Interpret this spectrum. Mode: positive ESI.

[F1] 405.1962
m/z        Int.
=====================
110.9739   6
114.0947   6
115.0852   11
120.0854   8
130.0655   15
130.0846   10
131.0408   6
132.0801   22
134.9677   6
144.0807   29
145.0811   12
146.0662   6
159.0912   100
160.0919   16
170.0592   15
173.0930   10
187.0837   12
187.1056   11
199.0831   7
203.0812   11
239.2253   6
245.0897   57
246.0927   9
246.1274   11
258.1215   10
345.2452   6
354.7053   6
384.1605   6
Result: Low-mass fragments fit 159.0912 C10H11N2+, 144.0807 C10H10N+, 132.0801 C9H10N+, 130.0655 C9H8N+, 115.0852 C5H11N2O+. Possible markers: 159.0912 (tryptophan immonium). It comes off at 98 s.

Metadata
Organism or sample type: Homo sapiens
Acquired on: maXis
Material: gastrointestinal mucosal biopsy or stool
Method: aqueous extract, maXis
Project: Human dataset
Tags: Human, Gastrointestinal tract
